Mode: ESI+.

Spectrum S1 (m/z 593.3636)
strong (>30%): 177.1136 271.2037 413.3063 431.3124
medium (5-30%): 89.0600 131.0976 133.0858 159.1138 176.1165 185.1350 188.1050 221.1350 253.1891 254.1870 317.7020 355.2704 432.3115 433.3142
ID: Mass differences fit C6H10O5 to 431.3124. Fragments with one fitting formula: 89.0600 C4H9O2+. Possible markers: 89.0600 (polyethylene glycol unit). Formula: undetermined. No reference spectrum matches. Retention time: 234 s.

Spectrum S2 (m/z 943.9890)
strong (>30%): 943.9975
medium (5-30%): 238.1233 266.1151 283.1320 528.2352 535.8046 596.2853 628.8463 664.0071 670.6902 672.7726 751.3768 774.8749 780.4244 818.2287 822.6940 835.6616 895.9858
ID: Mass differences fit CH4S to 895.9858. Formula: undetermined. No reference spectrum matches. Retention time: 274 s.

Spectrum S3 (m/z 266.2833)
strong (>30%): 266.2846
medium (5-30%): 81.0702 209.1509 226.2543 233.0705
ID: The ion is C18H36N+. Retention time: 299 s.

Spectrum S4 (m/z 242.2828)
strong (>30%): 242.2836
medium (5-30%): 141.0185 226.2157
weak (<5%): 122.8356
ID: Ion formula probably C16H36N+. Retention time: 304 s.

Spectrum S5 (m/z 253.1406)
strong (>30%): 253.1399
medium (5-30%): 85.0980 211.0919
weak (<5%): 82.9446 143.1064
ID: Ion formula probably C12H22NaO4+. Retention time: 320 s.

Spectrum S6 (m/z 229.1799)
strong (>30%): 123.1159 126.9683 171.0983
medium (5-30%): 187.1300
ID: Ion formula probably C13H25O3+. Retention time: 322 s.

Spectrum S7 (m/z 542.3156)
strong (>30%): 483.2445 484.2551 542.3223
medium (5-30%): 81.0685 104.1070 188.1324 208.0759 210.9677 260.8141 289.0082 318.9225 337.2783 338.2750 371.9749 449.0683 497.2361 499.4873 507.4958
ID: Ion formula probably C26H50NNaO7P+. This ion alone may not settle the call. Retention time: 342 s.
Assigned peaks: 542.3223 precursor; 483.2445 C23H41NaO7P+ (C3H9N lost); 208.0759 C14H10NO+; 104.1070 C5H14NO+

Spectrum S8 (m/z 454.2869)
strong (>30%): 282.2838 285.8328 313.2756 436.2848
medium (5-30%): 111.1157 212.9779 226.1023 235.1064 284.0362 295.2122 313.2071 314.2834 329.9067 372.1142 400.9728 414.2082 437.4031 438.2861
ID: The ion is C21H45NO7P+. This scan alone may not settle the call. Retention time: 350 s.

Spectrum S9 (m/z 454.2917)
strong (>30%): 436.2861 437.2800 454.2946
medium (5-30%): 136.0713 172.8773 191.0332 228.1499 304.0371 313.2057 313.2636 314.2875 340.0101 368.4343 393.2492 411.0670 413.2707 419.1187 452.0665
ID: The ion is C21H45NO7P+. This scan alone may not settle the call. Retention time: 351 s.

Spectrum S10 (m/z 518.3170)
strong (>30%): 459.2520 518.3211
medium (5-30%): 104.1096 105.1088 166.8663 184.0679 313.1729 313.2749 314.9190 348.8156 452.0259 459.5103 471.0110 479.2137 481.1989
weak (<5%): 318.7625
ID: The ion is C24H50NNaO7P+. This ion alone may not settle the call. Retention time: 352 s.

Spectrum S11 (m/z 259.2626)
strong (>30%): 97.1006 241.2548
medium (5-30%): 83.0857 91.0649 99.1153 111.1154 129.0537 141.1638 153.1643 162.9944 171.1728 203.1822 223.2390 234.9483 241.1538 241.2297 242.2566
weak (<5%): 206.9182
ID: Ion C16H35O2+, likely [M+H]+ of C16H34O2; structure open. Retention time: 355 s.
Assigned peaks: 241.2548 C16H33O+ (H2O lost); 171.1728 C11H23O+ (C5H12O lost); 141.1638 C10H21+; 111.1154 C8H15+; 99.1153 C7H15+; 97.1006 C7H13+; 83.0857 C6H11+
Structure candidates for C16H34O2 [M+H]+, most likely first: hexadecane-5,10-diol, CCCCCCC(O)CCCCC(O)CCCC, p=7%; hexadecane-1,9-diol, CCCCCCCC(O)CCCCCCCCO (in silico), p=4%; hexadecane-1,6-diol, CCCCCCCCCCC(O)CCCCCO (in silico), p=3%; hexadecane-1,2-diol, CCCCCCCCCCCCCCC(O)CO, p=3%; other, p=83%

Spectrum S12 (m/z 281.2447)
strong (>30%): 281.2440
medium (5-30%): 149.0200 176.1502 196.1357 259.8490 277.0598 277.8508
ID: Ion formula probably C18H33O2+. This scan alone may not settle the call. Retention time: 360 s.

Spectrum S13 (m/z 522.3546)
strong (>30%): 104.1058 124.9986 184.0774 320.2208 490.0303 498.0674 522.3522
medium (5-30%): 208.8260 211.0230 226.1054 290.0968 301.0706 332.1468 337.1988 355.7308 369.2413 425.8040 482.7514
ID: Ion formula probably C26H53NO7P+. Retention time: 363 s.

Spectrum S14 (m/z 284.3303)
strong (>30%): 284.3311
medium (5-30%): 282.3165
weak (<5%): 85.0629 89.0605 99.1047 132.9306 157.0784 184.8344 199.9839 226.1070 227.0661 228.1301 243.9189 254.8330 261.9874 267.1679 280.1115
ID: Ion formula probably C19H42N+. Retention time: 368 s.

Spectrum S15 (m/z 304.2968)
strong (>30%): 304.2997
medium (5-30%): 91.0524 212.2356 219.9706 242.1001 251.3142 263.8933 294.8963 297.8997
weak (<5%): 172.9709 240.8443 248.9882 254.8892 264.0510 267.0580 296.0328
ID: Tentatively Benzododecinium, CCCCCCCCCCCC[N+](C)(C)Cc1ccccc1 or a related isomer (C21H38N, [M]+). Retention time: 371 s.

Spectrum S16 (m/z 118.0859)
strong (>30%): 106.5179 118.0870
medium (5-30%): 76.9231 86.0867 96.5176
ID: Ion formula probably C5H12NO2+. This scan alone may not settle the call. Retention time: 379 s.

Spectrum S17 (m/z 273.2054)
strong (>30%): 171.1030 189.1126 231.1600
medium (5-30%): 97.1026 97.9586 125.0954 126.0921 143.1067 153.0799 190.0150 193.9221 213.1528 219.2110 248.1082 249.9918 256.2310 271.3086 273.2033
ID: Ion formula probably C15H29O4+. Retention time: 383 s.
Assigned peaks: 273.2033 precursor; 231.1600 C12H23O4+ (C3H6 lost); 189.1126 C9H17O4+ (C6H12 lost); 171.1030 C9H15O3+; 143.1067 C8H15O2+; 125.0954 C8H13O+; 97.1026 C7H13+
Structure candidates for C15H28O4 [M+H]+, most likely first: dipropan-2-yl nonanedioate, CC(C)OC(=O)CCCCCCCC(=O)OC(C)C, p=46%; other, p=54%

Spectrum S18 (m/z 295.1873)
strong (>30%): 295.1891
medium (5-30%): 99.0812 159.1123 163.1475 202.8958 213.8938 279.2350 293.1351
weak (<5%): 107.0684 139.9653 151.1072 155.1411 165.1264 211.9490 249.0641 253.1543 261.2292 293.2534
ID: Mass differences fit C5H8O4 to 163.1475. Fragments with one fitting formula: 107.0684 C4H11O3+. Formula: undetermined. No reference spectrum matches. Retention time: 384 s.

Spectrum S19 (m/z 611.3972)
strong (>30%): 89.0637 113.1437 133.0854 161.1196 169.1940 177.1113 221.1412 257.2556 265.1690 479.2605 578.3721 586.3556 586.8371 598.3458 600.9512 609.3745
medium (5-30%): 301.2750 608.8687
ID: Fragments with one fitting formula: 169.1940 C12H25+. Formula: undetermined. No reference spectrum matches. Retention time: 390 s.

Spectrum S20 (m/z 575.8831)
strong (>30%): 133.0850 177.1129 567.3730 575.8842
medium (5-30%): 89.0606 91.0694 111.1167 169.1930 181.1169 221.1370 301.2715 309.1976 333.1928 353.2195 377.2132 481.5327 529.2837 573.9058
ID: Fragments with one fitting formula: 169.1930 C12H25+, 111.1167 C8H15+, 89.0606 C4H9O2+. Possible markers: 89.0606 (polyethylene glycol unit). Formula: undetermined. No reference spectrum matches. Retention time: 390 s.

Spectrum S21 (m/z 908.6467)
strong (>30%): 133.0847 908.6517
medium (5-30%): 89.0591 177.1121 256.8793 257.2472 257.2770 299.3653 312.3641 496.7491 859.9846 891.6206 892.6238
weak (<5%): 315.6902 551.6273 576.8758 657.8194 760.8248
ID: Mass differences fit NH3 to 891.6206. Fragments with one fitting formula: 89.0591 C4H9O2+. Possible markers: 89.0591 (polyethylene glycol unit). Formula: undetermined. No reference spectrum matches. Retention time: 394 s.

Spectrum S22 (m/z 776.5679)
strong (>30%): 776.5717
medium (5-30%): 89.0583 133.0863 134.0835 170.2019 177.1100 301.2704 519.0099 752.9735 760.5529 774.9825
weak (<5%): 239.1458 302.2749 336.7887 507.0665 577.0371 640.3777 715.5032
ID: Ion formula probably C38H82NO14+. Class: Organooxygen compounds. This scan alone may not settle the call. Retention time: 396 s.
Assigned peaks: 776.5717 precursor; 301.2704 C18H37O3+; 239.1458 C10H23O6+; 177.1100 C8H17O4+; 133.0863 C6H13O3+; 89.0583 C4H9O2+

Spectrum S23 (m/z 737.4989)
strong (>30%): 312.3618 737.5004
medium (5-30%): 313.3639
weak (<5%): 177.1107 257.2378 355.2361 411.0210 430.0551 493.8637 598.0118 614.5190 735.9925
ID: Ion formula probably C36H74NaO13+. This ion alone may not settle the call. Some main peaks are unassigned, so the spectrum may be mixed. Retention time: 398 s.

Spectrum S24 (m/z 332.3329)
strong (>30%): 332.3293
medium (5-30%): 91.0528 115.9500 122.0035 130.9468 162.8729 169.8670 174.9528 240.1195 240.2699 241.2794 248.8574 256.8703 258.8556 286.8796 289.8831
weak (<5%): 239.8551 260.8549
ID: Tentatively Benzyl-dimethyl-tetradecylammonium, CCCCCCCCCCCCCC[N+](C)(C)Cc1ccccc1 or a related isomer (C23H42N, [M]+). Retention time: 411 s.

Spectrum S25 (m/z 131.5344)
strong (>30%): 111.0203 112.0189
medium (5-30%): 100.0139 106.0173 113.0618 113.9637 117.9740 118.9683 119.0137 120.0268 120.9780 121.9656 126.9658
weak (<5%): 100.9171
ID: Reads as inorganic or metal-containing ion. This scan alone may not settle the call. Retention time: 414 s.

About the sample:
MS platform: maXis
Preparation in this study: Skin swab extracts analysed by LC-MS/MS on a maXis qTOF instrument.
This injection: run type: standard; material: Aveeno body product (lotion)
Project: skin swabs
